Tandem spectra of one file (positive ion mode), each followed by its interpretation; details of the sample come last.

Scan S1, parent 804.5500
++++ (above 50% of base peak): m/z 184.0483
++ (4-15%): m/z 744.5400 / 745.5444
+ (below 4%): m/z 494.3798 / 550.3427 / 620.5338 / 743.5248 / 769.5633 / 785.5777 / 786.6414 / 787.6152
Tentative composition C46H79NO8P+. This scan alone may not settle the call. RT = 16.7 min

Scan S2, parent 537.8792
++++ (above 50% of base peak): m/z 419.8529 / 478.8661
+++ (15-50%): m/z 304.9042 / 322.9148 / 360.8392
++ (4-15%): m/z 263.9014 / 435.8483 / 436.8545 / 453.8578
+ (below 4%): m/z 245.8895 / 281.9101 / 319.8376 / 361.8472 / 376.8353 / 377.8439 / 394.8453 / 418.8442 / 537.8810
Likely inorganic or metal-containing ion. RT = 17.0 min

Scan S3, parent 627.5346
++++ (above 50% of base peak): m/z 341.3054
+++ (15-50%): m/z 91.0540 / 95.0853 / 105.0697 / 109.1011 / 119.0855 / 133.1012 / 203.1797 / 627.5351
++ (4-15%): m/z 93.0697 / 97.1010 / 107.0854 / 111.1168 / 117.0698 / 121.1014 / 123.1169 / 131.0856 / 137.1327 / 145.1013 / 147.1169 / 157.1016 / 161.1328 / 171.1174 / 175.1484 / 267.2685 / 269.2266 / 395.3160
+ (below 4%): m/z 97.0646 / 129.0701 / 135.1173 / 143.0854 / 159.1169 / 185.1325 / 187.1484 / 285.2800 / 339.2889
Tentative composition C41H71O4+. RT = 17.3 min.
Peak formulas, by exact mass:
627.5351 C41H71O4+ (precursor)
395.3160 C24H43O4+
341.3054 C21H41O3+
269.2266 C20H29+
267.2685 C18H35O+
203.1797 C15H23+
175.1484 C13H19+
171.1174 C13H15+
161.1328 C12H17+
157.1016 C12H13+
147.1169 C11H15+
145.1013 C11H13+
137.1327 C10H17+
133.1012 C10H13+
131.0856 C10H11+
123.1169 C9H15+
121.1014 C9H13+
119.0855 C9H11+
117.0698 C9H9+
111.1168 C8H15+
109.1011 C8H13+
107.0854 C8H11+
105.0697 C8H9+
97.1010 C7H13+
95.0853 C7H11+
93.0697 C7H9+
91.0540 C7H7+

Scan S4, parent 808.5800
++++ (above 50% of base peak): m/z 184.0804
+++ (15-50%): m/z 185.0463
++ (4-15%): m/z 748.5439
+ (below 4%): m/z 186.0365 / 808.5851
Tentative composition C46H81NO8P+. The selected precursor is its M+2 isotope peak. RT = 17.6 min

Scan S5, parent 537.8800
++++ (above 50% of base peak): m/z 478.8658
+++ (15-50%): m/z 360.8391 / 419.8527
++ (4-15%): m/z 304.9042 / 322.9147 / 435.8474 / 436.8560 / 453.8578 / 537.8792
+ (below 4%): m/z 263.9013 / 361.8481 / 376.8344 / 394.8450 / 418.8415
Likely inorganic or metal-containing ion. RT = 16.7 min

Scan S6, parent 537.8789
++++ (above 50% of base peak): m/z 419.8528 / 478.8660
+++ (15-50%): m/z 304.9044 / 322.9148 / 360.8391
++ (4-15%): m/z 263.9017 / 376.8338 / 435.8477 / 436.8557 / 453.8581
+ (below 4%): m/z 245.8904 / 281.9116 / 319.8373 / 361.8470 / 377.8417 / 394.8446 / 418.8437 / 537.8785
Likely inorganic or metal-containing ion. RT = 17.2 min

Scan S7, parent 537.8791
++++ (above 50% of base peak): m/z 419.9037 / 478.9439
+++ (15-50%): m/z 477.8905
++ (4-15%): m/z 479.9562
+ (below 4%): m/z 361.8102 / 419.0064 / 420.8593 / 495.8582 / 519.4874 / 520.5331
Likely inorganic or metal-containing ion. RT = 17.4 min

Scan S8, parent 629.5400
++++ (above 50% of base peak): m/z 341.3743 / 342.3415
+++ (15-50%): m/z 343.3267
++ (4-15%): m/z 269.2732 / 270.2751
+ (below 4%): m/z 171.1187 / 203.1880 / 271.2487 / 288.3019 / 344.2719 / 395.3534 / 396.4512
Tentative composition C41H71O4+. The selected precursor is its M+2 isotope peak. RT = 17.0 min

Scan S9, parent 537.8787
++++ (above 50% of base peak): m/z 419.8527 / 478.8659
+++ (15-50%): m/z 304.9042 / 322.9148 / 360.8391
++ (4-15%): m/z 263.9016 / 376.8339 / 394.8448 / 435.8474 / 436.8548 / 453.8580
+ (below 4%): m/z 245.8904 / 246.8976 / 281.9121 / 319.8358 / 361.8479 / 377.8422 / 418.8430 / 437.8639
Likely inorganic or metal-containing ion. RT = 17.5 min

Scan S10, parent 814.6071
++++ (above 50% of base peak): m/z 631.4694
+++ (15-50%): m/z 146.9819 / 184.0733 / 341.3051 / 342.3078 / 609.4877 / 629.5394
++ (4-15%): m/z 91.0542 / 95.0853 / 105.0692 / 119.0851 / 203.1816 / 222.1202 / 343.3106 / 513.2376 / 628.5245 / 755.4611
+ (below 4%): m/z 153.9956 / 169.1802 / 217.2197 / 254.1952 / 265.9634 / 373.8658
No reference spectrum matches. No formula scored well. Small ions: 119.0851 C9H11+, 95.0853 C7H11+. RT = 17.2 min

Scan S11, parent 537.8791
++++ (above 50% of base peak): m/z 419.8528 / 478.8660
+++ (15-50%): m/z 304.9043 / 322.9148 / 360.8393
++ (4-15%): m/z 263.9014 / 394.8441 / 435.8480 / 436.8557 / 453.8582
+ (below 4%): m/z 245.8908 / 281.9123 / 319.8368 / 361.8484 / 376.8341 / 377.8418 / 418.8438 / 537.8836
Likely inorganic or metal-containing ion. RT = 17.4 min

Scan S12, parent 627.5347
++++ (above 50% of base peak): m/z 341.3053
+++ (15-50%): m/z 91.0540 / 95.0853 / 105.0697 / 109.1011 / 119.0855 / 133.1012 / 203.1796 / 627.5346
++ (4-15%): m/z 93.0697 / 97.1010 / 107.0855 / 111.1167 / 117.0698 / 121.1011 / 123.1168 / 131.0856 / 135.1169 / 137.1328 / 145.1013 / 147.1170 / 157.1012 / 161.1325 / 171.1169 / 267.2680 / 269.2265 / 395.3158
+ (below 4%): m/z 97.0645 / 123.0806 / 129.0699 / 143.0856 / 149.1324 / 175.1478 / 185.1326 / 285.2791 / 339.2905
Tentative composition C41H71O4+. RT = 17.0 min.
Peak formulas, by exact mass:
627.5346 C41H71O4+ (precursor)
395.3158 C24H43O4+
341.3053 C21H41O3+
269.2265 C20H29+
267.2680 C18H35O+
203.1796 C15H23+
171.1169 C13H15+
161.1325 C12H17+
157.1012 C12H13+
147.1170 C11H15+
145.1013 C11H13+
137.1328 C10H17+
135.1169 C10H15+
133.1012 C10H13+
131.0856 C10H11+
123.1168 C9H15+
121.1011 C9H13+
119.0855 C9H11+
117.0698 C9H9+
111.1167 C8H15+
109.1011 C8H13+
107.0855 C8H11+
105.0697 C8H9+
97.1010 C7H13+
95.0853 C7H11+
93.0697 C7H9+
91.0540 C7H7+

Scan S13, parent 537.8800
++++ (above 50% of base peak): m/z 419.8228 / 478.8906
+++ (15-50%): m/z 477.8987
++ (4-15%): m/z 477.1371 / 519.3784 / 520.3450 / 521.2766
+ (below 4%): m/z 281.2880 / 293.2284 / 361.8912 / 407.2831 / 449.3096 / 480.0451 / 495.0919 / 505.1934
Likely inorganic or metal-containing ion. This scan alone may not settle the call. RT = 16.7 min

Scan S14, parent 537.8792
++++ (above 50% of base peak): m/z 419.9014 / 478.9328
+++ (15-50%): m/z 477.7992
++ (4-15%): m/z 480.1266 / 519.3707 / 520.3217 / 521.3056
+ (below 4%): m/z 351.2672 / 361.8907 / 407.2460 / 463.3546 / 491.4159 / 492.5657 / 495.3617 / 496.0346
Likely inorganic or metal-containing ion. This scan alone may not settle the call. RT = 17.0 min

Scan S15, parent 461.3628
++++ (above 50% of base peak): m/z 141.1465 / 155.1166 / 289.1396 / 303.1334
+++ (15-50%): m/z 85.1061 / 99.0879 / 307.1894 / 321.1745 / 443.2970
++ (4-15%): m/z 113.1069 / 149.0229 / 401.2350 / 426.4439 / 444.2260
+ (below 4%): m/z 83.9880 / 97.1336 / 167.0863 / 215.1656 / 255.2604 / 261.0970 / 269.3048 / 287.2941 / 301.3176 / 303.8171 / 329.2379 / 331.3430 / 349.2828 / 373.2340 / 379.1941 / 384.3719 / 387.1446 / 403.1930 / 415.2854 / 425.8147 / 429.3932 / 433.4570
The ion is C29H49O4+. This scan alone may not settle the call. Some main peaks are unassigned, so the spectrum may be mixed. RT = 16.6 min

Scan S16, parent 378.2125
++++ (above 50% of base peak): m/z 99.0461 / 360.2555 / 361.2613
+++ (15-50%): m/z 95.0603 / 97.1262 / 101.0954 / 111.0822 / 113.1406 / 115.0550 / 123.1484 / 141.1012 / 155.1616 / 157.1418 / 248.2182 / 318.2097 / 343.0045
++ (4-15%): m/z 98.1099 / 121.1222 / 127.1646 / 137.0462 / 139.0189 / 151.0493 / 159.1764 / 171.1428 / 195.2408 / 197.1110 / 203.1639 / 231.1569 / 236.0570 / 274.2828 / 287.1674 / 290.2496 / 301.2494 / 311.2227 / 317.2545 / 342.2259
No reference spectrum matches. No formula scored well. Small ions: 115.0550 C9H7+, 95.0603 C5H7N2+. RT = 16.8 min

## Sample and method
Sample origin: Homo sapiens
MS platform: LTQ Velos ETD
Sample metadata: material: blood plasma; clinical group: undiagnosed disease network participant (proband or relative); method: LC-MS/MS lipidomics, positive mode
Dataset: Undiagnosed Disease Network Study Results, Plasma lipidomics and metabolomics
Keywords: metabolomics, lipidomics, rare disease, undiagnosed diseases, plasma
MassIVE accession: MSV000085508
